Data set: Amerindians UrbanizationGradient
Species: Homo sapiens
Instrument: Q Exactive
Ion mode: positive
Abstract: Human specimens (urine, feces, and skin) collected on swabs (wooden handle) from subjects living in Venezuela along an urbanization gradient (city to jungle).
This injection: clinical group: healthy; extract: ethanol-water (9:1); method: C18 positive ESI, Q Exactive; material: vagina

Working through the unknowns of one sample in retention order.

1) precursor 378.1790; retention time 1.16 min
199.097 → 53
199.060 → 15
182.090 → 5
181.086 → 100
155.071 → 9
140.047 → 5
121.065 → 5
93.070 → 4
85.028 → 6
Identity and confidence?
Low-mass fragments fit 155.071 C8H11O3+, 85.028 C4H5O2+.

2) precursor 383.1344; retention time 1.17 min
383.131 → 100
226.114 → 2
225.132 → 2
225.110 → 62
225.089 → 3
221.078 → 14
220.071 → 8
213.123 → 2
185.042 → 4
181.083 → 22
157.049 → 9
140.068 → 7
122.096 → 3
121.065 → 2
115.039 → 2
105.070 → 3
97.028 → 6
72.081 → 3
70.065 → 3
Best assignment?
Tentative composition C16H24NaO9+. Estimated probability 0.66.
Peak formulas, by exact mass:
  97.028 C5H5O2+
  105.070 C8H9+
  157.049 C7H9O4+
  181.083 C8H14NaO3+
  185.042 C6H10NaO5+
  220.071 C10H13NaO4+•
  221.078 C10H14NaO4+
  225.110 C10H18NaO4+
  383.131 C16H24NaO9+ (precursor)

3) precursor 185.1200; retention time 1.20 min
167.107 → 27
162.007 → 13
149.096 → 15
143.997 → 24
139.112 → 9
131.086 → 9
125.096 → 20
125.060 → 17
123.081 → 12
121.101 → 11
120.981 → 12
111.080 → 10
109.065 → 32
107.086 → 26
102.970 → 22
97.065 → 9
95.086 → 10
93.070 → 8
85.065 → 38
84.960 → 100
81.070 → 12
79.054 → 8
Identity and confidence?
Low-mass fragments fit 131.086 C10H11+.

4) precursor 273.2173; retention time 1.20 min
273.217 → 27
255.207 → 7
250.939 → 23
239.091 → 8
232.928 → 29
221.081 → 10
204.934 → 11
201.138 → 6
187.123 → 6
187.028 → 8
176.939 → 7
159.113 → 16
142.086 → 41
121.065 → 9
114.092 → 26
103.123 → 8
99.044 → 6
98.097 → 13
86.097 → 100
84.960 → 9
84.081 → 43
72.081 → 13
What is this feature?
Tentative composition C14H29N2O3+. Estimated probability 0.63.
Peak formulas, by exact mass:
  72.081 C4H10N+
  84.081 C5H10N+
  86.097 C5H12N+
  98.097 C6H12N+
  99.044 C5H7O2+
  103.123 C5H15N2+
  114.092 C6H12NO+
  121.065 C8H9O+
  142.086 C7H12NO2+
  159.113 C7H15N2O2+
  255.207 C14H27N2O2+ (H2O lost)
  273.217 C14H29N2O3+ (precursor)

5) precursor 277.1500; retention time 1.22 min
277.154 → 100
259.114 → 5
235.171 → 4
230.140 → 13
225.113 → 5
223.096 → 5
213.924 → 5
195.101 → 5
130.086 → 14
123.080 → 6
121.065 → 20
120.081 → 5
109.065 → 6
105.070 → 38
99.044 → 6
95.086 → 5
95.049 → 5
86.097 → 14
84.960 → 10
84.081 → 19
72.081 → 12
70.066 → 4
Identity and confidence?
Formula candidates: C10H21N4O5+ 0.63. The first would be C10H20N4O5 as [M+H]+. Under C10H21N4O5+: assigned ions: 130.086 C6H12NO2+, 121.065 C8H9O+, 120.081 C8H10N+, 109.065 C7H9O+, 105.070 C8H9+, 99.044 C5H7O2+, 95.086 C7H11+, 95.049 C6H7O+, 86.097 C5H12N+, 84.081 C5H10N+, 72.081 C4H10N+, 70.066 C4H8N+.

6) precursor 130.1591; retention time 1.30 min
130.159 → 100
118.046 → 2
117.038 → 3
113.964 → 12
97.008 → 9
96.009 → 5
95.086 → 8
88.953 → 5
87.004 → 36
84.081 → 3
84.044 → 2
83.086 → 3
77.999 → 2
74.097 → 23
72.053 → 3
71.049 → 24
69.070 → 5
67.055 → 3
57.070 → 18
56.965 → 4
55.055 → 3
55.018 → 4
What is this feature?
The ion is C8H20N+. A better scan would help confirm this.

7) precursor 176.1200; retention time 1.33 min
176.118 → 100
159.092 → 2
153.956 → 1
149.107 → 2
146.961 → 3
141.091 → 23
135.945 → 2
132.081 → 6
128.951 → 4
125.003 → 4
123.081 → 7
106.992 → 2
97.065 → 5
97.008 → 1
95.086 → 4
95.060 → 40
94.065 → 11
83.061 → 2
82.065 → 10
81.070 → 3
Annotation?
Likely formula C10H13N3 ([M+H]+, ion C10H14N3+). Estimated probability 0.89.
Peak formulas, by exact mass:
  81.070 C6H9+ (C4H5N3 lost)
  82.065 C5H8N+ (C5H6N2 lost)
  83.061 C4H7N2+ (C6H7N lost)
  94.065 C6H8N+ (C4H6N2 lost)
  95.060 C5H7N2+ (C5H7N lost)
  95.086 C7H11+ (C3H3N3 lost)
  132.081 C9H10N+ (CH4N2 lost)
  149.107 C9H13N2+ (HCN lost)
  159.092 C10H11N2+ (NH3 lost)
  176.118 C10H14N3+ (precursor)

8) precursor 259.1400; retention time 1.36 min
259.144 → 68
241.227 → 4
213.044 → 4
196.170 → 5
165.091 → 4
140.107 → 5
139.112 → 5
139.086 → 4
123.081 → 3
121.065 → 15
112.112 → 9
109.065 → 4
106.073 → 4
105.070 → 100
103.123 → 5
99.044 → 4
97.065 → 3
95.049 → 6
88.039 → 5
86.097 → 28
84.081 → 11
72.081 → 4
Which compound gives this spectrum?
Low-mass fragments fit 112.112 C7H14N+, 105.070 C8H9+, 103.123 C5H15N2+, 86.097 C5H12N+, 84.081 C5H10N+. Formula candidates: C10H19N4O4+ 0.27.

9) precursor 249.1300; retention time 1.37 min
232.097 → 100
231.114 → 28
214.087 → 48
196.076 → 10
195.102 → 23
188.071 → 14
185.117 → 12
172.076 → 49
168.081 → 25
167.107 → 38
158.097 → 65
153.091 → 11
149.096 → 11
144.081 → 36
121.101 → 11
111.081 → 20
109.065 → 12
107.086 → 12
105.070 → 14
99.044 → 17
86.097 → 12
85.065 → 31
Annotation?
Low-mass fragments fit 111.081 C7H11O+, 107.086 C8H11+, 105.070 C8H9+, 85.065 C5H9O+.

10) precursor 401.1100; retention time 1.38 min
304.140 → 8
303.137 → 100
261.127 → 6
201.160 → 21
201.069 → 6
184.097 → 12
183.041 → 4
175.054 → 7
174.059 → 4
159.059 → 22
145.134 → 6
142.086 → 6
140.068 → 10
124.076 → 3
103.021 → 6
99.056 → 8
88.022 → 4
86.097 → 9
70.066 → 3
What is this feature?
Tentative composition C18H22KN2O6+. Another ion of the same compound would help confirm this. Much of the strong signal is not assigned to this ion.

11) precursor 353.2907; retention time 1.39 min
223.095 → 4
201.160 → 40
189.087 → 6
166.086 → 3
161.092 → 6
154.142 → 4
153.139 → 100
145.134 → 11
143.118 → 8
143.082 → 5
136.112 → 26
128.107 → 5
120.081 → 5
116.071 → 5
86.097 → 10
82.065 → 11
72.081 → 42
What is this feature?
Low-mass fragments fit 153.139 C9H17N2+, 145.134 C7H17N2O+, 143.118 C7H15N2O+, 143.082 C6H11N2O2+, 136.112 C9H14N+, 116.071 C5H10NO2+, 86.097 C5H12N+, 82.065 C5H8N+, 72.081 C4H10N+. Formula candidates: C19H37N4O2+ 0.23.

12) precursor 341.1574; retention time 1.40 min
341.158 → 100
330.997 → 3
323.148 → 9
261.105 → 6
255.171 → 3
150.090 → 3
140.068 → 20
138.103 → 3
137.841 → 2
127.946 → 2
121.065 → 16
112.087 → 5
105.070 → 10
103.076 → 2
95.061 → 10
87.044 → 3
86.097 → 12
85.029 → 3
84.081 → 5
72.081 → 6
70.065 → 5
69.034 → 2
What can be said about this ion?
Losses from the precursor: H2O to 323.148. Low-mass fragments fit 105.070 C8H9+, 103.076 C5H11O2+, 95.061 C5H7N2+, 87.044 C4H7O2+, 86.097 C5H12N+, 85.029 C4H5O2+, 84.081 C5H10N+, 72.081 C4H10N+, 70.065 C4H8N+, 69.034 C4H5O+.

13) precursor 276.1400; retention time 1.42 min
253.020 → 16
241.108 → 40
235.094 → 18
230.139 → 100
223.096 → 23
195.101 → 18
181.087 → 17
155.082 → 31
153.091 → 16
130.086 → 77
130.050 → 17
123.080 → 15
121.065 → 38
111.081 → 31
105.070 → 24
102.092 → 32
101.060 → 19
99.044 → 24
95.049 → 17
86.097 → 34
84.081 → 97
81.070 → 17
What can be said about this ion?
Low-mass fragments fit 111.081 C7H11O+, 105.070 C8H9+, 102.092 C5H12NO+, 86.097 C5H12N+, 84.081 C5H10N+, 81.070 C6H9+.

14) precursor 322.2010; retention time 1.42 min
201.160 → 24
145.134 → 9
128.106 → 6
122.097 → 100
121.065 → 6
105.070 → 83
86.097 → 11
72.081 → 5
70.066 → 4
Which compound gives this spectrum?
Tentative composition C18H28NO4+. Estimated probability 0.79.
Peak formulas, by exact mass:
  70.066 C4H8N+
  72.081 C4H10N+
  86.097 C5H12N+
  105.070 C8H9+
  121.065 C8H9O+
  122.097 C8H12N+
  128.106 C7H14NO+
Possible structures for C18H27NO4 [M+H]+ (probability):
  3,6-Ditigloyloxytropane, CC=C(C)C(=O)OC1CC2CC(OC(=O)C(C)=CC)C(C1)N2C (0.16)
  CC(C)(C)OC(=O)N(CCc1ccccc1)C(=O)OC(C)(C)C (0.03)
  other (0.81)

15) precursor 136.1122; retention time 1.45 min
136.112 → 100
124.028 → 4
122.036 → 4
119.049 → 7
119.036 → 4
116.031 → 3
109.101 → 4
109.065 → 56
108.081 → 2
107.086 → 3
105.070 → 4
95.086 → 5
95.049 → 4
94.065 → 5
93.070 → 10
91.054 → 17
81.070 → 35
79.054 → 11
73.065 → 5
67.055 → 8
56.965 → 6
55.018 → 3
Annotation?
The ion is C9H14N+. Estimated probability 0.95.
Peak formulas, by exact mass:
  67.055 C5H7+ (C4H7N lost)
  79.054 C6H7+ (C3H7N lost)
  81.070 C6H9+ (C3H5N lost)
  91.054 C7H7+ (C2H7N lost)
  93.070 C7H9+ (C2H5N lost)
  94.065 C6H8N+ (C3H6 lost)
  95.086 C7H11+ (C2H3N lost)
  105.070 C8H9+ (CH5N lost)
  107.086 C8H11+ (CH3N lost)
  108.081 C7H10N+ (C2H4 lost)
  109.101 C8H13+ (HCN lost)
  136.112 C9H14N+ (precursor)

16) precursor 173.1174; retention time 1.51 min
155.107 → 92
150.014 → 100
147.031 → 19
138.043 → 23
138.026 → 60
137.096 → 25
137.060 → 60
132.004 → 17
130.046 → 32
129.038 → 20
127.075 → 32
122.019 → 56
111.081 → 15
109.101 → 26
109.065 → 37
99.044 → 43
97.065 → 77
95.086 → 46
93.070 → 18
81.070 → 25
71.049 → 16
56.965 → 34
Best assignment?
Losses from the precursor: H2O to 155.107, 2 H2O to 137.096, C2H6O to 127.075, CH2O2 + H2O to 109.101. Low-mass fragments fit 109.101 C8H13+, 95.086 C7H11+, 81.070 C6H9+, 71.049 C4H7O+.

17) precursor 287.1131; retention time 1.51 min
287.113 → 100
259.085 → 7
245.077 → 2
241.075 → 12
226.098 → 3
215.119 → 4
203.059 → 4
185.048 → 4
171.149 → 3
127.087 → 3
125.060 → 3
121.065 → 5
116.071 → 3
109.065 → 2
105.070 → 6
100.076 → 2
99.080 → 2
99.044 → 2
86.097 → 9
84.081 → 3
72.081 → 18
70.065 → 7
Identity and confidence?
Losses from the precursor: C6H10O5 to 125.060. Low-mass fragments fit 116.071 C5H10NO2+, 105.070 C8H9+, 86.097 C5H12N+, 84.081 C5H10N+, 72.081 C4H10N+, 70.065 C4H8N+.

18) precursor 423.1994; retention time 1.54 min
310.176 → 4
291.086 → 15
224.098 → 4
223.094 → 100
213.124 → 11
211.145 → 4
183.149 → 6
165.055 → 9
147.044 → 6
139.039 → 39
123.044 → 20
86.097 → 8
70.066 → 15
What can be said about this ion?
Low-mass fragments fit 86.097 C5H12N+, 70.066 C4H8N+.

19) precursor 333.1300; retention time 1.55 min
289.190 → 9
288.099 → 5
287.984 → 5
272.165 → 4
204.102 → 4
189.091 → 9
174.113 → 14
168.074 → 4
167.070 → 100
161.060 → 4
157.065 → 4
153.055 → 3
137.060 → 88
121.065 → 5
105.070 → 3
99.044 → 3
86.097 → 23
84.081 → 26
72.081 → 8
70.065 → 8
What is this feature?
The ion at 167.070 would be the monomer if this is a proton-bound dimer. Low-mass fragments fit 86.097 C5H12N+, 84.081 C5H10N+, 72.081 C4H10N+, 70.065 C4H8N+. Formula candidates: C13H21N2O8+ 0.31; C14H25N2O3S2+ 0.14.

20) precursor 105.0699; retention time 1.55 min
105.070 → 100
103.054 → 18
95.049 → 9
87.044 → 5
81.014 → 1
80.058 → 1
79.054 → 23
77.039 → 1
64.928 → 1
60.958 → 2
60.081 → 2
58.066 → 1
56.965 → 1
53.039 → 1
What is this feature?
The ion is C8H9+. Possibly formed in the source.

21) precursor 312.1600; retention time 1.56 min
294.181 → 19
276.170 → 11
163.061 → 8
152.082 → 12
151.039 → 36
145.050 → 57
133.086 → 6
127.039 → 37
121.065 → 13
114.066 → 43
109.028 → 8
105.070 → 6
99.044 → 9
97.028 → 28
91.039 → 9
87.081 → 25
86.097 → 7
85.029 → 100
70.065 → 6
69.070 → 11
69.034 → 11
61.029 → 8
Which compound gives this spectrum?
Low-mass fragments fit 105.070 C8H9+, 91.039 C3H7O3+, 86.097 C5H12N+, 85.029 C4H5O2+, 70.065 C4H8N+, 69.070 C5H9+, 69.034 C4H5O+, 61.029 C2H5O2+.

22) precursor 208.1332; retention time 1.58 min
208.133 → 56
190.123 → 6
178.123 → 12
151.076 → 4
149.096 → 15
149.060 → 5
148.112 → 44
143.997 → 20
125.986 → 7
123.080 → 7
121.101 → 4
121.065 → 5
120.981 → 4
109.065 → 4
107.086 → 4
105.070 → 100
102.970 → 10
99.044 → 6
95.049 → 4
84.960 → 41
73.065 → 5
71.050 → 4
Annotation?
Tentative composition C12H18NO2+. Estimated probability 0.74.
Peak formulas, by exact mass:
  73.065 C4H9O+
  99.044 C5H7O2+
  105.070 C8H9+
  109.065 C7H9O+ (C5H9NO lost)
  121.065 C8H9O+ (C4H9NO lost)
  148.112 C10H14N+ (C2H4O2 lost)
  149.060 C9H9O2+ (C3H9N lost)
  149.096 C10H13O+ (C2H5NO lost)
  178.123 C11H16NO+ (CH2O lost)
  190.123 C12H16NO+ (H2O lost)
  208.133 C12H18NO2+ (precursor)
